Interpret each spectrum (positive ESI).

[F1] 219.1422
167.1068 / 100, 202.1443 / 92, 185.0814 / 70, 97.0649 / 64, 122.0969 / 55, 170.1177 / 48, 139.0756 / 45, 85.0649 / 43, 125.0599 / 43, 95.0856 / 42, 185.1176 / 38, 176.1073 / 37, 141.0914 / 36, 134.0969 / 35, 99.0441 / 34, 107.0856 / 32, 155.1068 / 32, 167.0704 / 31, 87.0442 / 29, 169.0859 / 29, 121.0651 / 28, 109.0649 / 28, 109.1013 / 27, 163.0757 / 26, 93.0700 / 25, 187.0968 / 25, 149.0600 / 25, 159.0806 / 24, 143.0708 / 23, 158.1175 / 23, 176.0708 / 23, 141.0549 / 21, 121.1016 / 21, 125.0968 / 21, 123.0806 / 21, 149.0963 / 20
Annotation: Tentative composition C10H20NO4+. What was isolated is the M+1 isotope of that ion. Confidence 0.66. Observed at 71 s.

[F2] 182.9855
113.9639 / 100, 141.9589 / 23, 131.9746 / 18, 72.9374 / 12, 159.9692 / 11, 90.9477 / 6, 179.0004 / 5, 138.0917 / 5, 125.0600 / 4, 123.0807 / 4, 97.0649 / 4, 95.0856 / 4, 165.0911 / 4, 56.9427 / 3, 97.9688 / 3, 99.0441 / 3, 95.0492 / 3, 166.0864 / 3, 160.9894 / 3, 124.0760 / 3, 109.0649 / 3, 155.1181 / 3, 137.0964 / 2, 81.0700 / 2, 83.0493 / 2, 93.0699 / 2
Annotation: Likely inorganic or metal-containing ion. Confidence 0.80. Observed at 71 s.

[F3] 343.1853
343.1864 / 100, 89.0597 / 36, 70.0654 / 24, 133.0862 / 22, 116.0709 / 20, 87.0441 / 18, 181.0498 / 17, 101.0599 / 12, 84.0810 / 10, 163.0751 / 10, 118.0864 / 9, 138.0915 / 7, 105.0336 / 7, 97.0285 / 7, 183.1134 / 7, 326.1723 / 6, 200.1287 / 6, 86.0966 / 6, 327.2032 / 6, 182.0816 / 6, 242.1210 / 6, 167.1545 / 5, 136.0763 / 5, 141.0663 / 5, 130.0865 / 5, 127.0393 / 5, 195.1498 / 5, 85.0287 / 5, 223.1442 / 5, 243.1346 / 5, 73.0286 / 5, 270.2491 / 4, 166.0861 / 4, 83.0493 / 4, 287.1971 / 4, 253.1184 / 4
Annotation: Tentative composition C16H27N2O6+. A better scan would help confirm this. Confidence 0.55. Observed at 67 s.
Annotated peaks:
- 343.1864 precursor
- 287.1971 C14H27N2O4+ (C2O2 lost)
- 253.1184 C12H17N2O4+ (C4H10O2 lost)
- 243.1346 C11H19N2O4+
- 223.1442 C12H19N2O2+
- 200.1287 C10H18NO3+
- 195.1498 C11H19N2O+
- 183.1134 C9H15N2O2+
- 182.0816 C9H12NO3+
- 181.0498 C9H9O4+
- 167.1545 C10H19N2+
- 166.0861 C9H12NO2+
- 163.0751 C10H11O2+
- 141.0663 C6H9N2O2+
- 138.0915 C8H12NO+
- 136.0763 C8H10NO+
- 133.0862 C6H13O3+
- 130.0865 C6H12NO2+
- 127.0393 C6H7O3+
- 118.0864 C5H12NO2+
- 116.0709 C5H10NO2+
- 105.0336 C7H5O+
- 101.0599 C5H9O2+
- 97.0285 C5H5O2+
- 89.0597 C4H9O2+
- 87.0441 C4H7O2+
- 86.0966 C5H12N+
- 85.0287 C4H5O2+
- 84.0810 C5H10N+
- 83.0493 C5H7O+
- 73.0286 C3H5O2+
- 70.0654 C4H8N+

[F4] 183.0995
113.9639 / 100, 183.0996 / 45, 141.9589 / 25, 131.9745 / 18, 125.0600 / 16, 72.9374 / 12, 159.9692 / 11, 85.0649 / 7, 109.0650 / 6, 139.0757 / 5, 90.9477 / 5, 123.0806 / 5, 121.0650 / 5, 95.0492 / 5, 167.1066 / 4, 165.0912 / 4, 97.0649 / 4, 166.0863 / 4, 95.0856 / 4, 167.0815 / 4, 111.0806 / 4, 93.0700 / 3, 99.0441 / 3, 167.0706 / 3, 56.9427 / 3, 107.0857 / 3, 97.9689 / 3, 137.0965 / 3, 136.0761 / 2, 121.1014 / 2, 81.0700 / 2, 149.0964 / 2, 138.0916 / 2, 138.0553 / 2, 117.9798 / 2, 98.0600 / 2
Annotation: Tentative composition C6H11N6O+. A better scan would help confirm this. Some main peaks are unassigned, so the spectrum may be mixed. Observed at 62 s.

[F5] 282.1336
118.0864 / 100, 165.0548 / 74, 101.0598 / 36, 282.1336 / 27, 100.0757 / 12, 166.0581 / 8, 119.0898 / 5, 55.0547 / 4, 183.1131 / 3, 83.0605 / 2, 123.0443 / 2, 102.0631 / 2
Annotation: Tentative composition C14H20NO5+. Confidence 0.64. Observed at 71 s.
Annotated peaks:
- 282.1336 precursor
- 165.0548 C9H9O3+
- 118.0864 C5H12NO2+
- 101.0598 C5H9O2+
- 100.0757 C5H10NO+

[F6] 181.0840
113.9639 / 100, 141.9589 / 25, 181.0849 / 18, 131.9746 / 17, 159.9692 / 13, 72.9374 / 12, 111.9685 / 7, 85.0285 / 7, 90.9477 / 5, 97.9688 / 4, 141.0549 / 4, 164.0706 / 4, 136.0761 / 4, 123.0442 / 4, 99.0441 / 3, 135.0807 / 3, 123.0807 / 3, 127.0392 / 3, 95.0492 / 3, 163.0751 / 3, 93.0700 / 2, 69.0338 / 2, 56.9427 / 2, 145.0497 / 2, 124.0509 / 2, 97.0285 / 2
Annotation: The ion is C8H14NaO3+. Another ion of the same compound would help confirm this. Some main peaks are unassigned, so the spectrum may be mixed. Observed at 67 s.

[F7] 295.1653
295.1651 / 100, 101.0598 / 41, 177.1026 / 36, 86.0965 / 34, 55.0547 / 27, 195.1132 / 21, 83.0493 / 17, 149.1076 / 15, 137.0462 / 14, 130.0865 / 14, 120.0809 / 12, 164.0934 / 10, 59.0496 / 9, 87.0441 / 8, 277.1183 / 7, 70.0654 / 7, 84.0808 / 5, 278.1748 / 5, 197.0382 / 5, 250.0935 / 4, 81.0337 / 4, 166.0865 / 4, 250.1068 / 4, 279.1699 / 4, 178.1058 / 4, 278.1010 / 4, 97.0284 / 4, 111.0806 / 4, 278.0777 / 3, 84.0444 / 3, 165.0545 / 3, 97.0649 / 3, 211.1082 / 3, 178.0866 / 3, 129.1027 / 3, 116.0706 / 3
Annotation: Likely Ile-Tyr, CCC(C)C(N)C(=O)NC(Cc1ccc(O)cc1)C(=O)O or a close isomer (C15H22N2O4, [M+H]+). Class: Carboxylic acids and derivatives. A better scan would help confirm this. Confidence 0.70. Observed at 65 s.
Candidates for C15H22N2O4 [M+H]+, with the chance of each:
- H-Leu-Tyr-OH, CC(C)CC(N)C(=O)NC(Cc1ccc(O)cc1)C(=O)O 0.15
- Ile-Tyr, CCC(C)C(N)C(=O)NC(Cc1ccc(O)cc1)C(=O)O 0.09
- none of these 0.76
Annotated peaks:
- 295.1651 precursor
- 250.1068 C13H16NO4+ (C2H7N lost)
- 211.1082 C10H15N2O3+ (C5H8O lost)
- 195.1132 C10H15N2O2+
- 178.0866 C10H12NO2+
- 177.1026 C10H13N2O+
- 166.0865 C9H12NO2+
- 165.0545 C9H9O3+
- 149.1076 C9H13N2+
- 130.0865 C6H12NO2+
- 129.1027 C6H13N2O+
- 120.0809 C8H10N+
- 116.0706 C5H10NO2+
- 111.0806 C7H11O+
- 101.0598 C5H9O2+
- 97.0649 C6H9O+
- 97.0284 C5H5O2+
- 87.0441 C4H7O2+
- 86.0965 C5H12N+
- 84.0808 C5H10N+
- 84.0444 C4H6NO+
- 83.0493 C5H7O+
- 81.0337 C5H5O+
- 70.0654 C4H8N+
- 59.0496 C3H7O+
- 55.0547 C4H7+

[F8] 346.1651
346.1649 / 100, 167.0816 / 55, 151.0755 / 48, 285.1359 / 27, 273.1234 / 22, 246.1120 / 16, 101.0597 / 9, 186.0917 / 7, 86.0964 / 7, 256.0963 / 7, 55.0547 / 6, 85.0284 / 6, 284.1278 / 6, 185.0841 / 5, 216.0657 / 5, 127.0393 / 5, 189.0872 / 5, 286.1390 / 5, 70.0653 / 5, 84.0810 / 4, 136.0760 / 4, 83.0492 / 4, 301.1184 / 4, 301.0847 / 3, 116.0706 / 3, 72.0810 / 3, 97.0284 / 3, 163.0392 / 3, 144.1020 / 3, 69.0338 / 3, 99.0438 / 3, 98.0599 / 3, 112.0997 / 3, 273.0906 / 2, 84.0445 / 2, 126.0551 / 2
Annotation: Tentative composition C19H24NO5+. Confidence 0.61. Observed at 64 s.
Annotated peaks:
- 346.1649 precursor
- 285.1359 C17H19NO3+•
- 284.1278 C17H18NO3+ (C2H6O2 lost)
- 256.0963 C15H14NO3+ (C4H10O2 lost)
- 246.1120 C14H16NO3+
- 216.0657 C12H10NO3+
- 186.0917 C12H12NO+
- 163.0392 C9H7O3+
- 151.0755 C9H11O2+
- 144.1020 C7H14NO2+
- 136.0760 C8H10NO+
- 127.0393 C6H7O3+
- 116.0706 C5H10NO2+
- 101.0597 C5H9O2+
- 99.0438 C5H7O2+
- 98.0599 C5H8NO+
- 97.0284 C5H5O2+
- 86.0964 C5H12N+
- 85.0284 C4H5O2+
- 84.0810 C5H10N+
- 84.0445 C4H6NO+
- 83.0492 C5H7O+
- 72.0810 C4H10N+
- 70.0653 C4H8N+
- 69.0338 C4H5O+
- 55.0547 C4H7+

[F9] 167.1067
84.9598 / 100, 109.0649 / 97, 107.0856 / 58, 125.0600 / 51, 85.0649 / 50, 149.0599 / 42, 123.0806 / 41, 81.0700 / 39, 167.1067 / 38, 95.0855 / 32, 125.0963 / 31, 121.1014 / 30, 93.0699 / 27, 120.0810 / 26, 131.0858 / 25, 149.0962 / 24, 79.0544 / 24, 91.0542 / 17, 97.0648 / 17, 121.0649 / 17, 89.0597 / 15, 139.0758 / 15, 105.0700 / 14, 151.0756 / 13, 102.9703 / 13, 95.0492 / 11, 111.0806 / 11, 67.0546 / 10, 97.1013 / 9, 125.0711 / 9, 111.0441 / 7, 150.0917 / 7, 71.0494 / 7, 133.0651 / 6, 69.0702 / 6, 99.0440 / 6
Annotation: Neutral losses: C2H2O to 125.0963, C3H6 to 125.0600, CH2O2 to 121.1014, C2H4O2 to 107.0856. Low-mass fragments fit 151.0756 C9H11O2+, 149.0962 C10H13O+, 139.0758 C8H11O2+, 125.0963 C8H13O+, 125.0711 C6H9N2O+, 125.0600 C7H9O2+, 123.0806 C8H11O+, 121.1014 C9H13+, 121.0649 C8H9O+, 120.0810 C8H10N+, 111.0806 C7H11O+, 111.0441 C6H7O2+, 109.0649 C7H9O+, 107.0856 C8H11+, 105.0700 C8H9+, 99.0440 C5H7O2+, 97.1013 C7H13+, 97.0648 C6H9O+, 95.0855 C7H11+, 95.0492 C6H7O+, 93.0699 C7H9+, 91.0542 C7H7+, 89.0597 C4H9O2+, 85.0649 C5H9O+, 81.0700 C6H9+, 79.0544 C6H7+, 71.0494 C4H7O+, 69.0702 C5H9+, 67.0546 C5H7+. Observed at 67 s.

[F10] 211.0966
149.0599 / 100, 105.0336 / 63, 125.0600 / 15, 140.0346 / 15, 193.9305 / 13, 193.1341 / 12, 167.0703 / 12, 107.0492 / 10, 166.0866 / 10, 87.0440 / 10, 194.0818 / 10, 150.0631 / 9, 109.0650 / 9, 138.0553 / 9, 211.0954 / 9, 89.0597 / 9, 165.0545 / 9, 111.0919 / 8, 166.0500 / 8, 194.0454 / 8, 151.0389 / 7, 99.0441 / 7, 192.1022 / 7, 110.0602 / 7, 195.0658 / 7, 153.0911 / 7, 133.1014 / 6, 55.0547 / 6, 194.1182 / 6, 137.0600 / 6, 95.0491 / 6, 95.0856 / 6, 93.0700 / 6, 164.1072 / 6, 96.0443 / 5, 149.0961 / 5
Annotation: C11H15O4+; most likely C11H14O4 as [M+H]+. No structure assigned. Confidence 0.76. Observed at 69 s.
Candidates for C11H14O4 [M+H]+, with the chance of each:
- 2-(2-Hydroxyethoxy)ethyl benzoate, O=C(OCCOCCO)c1ccccc1 0.21
- none of these 0.79
Annotated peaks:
- 211.0954 precursor
- 195.0658 C10H11O4+ (CH4 lost)
- 167.0703 C9H11O3+ (C2H4O lost)
- 165.0545 C9H9O3+ (C2H6O lost)
- 153.0911 C9H13O2+ (C2H2O2 lost)
- 151.0389 C8H7O3+ (C3H8O lost)
- 149.0961 C10H13O+ (CH2O3 lost)
- 149.0599 C9H9O2+ (C2H6O2 lost)
- 137.0600 C8H9O2+ (C3H6O2 lost)
- 133.1014 C10H13+ (CH2O4 lost)
- 125.0600 C7H9O2+ (C4H6O2 lost)
- 109.0650 C7H9O+
- 107.0492 C7H7O+
- 105.0336 C7H5O+
- 99.0441 C5H7O2+
- 95.0856 C7H11+
- 95.0491 C6H7O+
- 93.0700 C7H9+
- 89.0597 C4H9O2+
- 87.0440 C4H7O2+
- 55.0547 C4H7+

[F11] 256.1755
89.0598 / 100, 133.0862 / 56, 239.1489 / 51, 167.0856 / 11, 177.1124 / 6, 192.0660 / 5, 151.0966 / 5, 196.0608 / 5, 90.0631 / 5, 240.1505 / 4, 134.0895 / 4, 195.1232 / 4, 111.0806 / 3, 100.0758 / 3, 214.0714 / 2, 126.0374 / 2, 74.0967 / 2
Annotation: Likely pentaethylene glycol, OCCOCCOCCOCCOCCO or a close isomer (C10H22O6, [M+NH4]+). Confidence 0.81. Observed at 63 s.
Candidates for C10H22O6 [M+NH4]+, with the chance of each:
- pentaethylene glycol, OCCOCCOCCOCCOCCO 0.43
- none of these 0.57
Annotated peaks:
- 239.1489 C10H23O6+ (NH3 lost)
- 177.1124 C8H17O4+ (C2H9NO2 lost)
- 151.0966 C6H15O4+
- 133.0862 C6H13O3+
- 89.0598 C4H9O2+

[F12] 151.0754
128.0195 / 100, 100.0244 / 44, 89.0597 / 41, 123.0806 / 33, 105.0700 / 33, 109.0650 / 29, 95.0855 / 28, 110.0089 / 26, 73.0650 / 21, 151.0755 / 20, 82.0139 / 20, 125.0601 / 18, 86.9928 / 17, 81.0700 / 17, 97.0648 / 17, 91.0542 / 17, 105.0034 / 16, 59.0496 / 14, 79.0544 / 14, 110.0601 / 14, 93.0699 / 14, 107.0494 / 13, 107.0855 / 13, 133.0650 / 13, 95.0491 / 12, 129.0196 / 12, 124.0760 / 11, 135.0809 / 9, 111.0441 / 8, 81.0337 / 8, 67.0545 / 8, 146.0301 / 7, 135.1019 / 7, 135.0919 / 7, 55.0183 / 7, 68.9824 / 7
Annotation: C9H11O2+; most likely C9H10O2 as [M+H]+. No structure assigned. Observed at 61 s.

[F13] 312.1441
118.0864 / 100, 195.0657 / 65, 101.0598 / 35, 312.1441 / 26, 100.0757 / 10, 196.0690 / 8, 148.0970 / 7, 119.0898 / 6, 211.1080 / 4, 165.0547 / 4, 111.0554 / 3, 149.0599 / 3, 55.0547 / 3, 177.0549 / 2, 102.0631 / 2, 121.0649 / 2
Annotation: Tentative composition C15H22NO6+. Confidence 0.66. Observed at 61 s.
Annotated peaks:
- 312.1441 precursor
- 195.0657 C10H11O4+
- 148.0970 C6H14NO3+
- 118.0864 C5H12NO2+
- 101.0598 C5H9O2+
- 100.0757 C5H10NO+

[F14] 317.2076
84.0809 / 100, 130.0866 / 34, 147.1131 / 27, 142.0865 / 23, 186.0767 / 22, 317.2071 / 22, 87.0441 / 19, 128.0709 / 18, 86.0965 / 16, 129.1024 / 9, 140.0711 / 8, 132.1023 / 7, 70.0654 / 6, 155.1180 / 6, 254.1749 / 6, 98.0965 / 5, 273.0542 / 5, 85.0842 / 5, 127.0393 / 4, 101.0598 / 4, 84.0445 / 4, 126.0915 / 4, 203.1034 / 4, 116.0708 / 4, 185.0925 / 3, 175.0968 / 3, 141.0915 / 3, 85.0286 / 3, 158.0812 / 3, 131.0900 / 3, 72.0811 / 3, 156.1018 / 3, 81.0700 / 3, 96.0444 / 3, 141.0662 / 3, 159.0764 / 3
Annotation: C15H29N2O5+; most likely C15H28N2O5 as [M+H]+. No structure assigned. Class: Carboxylic acids and derivatives. Confidence 0.78. Observed at 68 s.
Candidates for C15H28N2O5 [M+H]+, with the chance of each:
- 9-[[(5S)-5-amino-5-carboxypentyl]amino]-9-oxononanoic acid, NC(CCCCNC(=O)CCCCCCCC(=O)O)C(=O)O 0.13
- 9-[[(1S)-5-amino-1-carboxypentyl]amino]-9-oxononanoic acid, NCCCCC(NC(=O)CCCCCCCC(=O)O)C(=O)O (in silico) 0.04
- none of these 0.83
Annotated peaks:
- 317.2071 precursor
- 254.1749 C14H24NO3+ (CH5NO2 lost)
- 186.0767 C8H12NO4+
- 155.1180 C8H15N2O+
- 147.1131 C6H15N2O2+
- 142.0865 C7H12NO2+
- 140.0711 C7H10NO2+
- 132.1023 C6H14NO2+
- 130.0866 C6H12NO2+
- 129.1024 C6H13N2O+
- 128.0709 C6H10NO2+
- 127.0393 C6H7O3+
- 98.0965 C6H12N+
- 87.0441 C4H7O2+
- 86.0965 C5H12N+
- 84.0809 C5H10N+
- 70.0654 C4H8N+

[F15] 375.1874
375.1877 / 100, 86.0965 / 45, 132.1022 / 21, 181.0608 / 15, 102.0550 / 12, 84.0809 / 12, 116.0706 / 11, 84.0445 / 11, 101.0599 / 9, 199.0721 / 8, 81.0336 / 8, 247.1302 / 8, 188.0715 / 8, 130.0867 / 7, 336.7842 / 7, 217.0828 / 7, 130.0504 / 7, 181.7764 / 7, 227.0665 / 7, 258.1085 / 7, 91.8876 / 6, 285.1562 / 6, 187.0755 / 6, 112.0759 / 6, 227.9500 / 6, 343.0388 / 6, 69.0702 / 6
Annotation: C15H27N4O7+; most likely C15H26N4O7 as [M+H]+. No structure assigned. A better scan would help confirm this. Confidence 0.90. Observed at 62 s.
Annotated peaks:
- 375.1877 precursor
- 285.1562 C12H21N4O4+ (C3H6O3 lost)
- 258.1085 C10H16N3O5+
- 227.0665 C9H11N2O5+
- 217.0828 C8H13N2O5+
- 199.0721 C8H11N2O4+
- 188.0715 C11H10NO2+
- 187.0755 C12H11O2+
- 181.0608 C8H9N2O3+
- 132.1022 C6H14NO2+
- 130.0867 C6H12NO2+
- 130.0504 C5H8NO3+
- 116.0706 C5H10NO2+
- 112.0759 C6H10NO+
- 102.0550 C4H8NO2+
- 101.0599 C5H9O2+
- 86.0965 C5H12N+
- 84.0809 C5H10N+
- 84.0445 C4H6NO+
- 81.0336 C5H5O+
- 69.0702 C5H9+

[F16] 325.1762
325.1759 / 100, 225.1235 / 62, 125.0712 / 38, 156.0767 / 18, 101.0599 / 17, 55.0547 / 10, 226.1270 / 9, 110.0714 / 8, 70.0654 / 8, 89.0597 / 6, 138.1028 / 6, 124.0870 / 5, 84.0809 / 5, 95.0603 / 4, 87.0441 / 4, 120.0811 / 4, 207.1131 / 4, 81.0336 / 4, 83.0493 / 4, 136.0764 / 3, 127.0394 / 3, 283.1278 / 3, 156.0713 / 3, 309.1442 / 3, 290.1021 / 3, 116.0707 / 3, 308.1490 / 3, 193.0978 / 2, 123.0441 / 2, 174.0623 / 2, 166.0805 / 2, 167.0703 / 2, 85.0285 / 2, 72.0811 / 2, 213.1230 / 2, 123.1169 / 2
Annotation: C16H25N2O5+; most likely C16H24N2O5 as [M+H]+. No structure assigned. A better scan would help confirm this. Confidence 0.74. Observed at 70 s.
Annotated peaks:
- 325.1759 precursor
- 309.1442 C15H21N2O5+ (CH4 lost)
- 308.1490 C16H22NO5+ (NH3 lost)
- 225.1235 C11H17N2O3+
- 207.1131 C11H15N2O2+
- 136.0764 C8H10NO+
- 127.0394 C6H7O3+
- 125.0712 C6H9N2O+
- 120.0811 C8H10N+
- 116.0707 C5H10NO2+
- 101.0599 C5H9O2+
- 95.0603 C5H7N2+
- 89.0597 C4H9O2+
- 87.0441 C4H7O2+
- 84.0809 C5H10N+
- 83.0493 C5H7O+
- 81.0336 C5H5O+
- 70.0654 C4H8N+
- 55.0547 C4H7+

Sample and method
Organism: Homo sapiens
Acquired on: Q Exactive
Study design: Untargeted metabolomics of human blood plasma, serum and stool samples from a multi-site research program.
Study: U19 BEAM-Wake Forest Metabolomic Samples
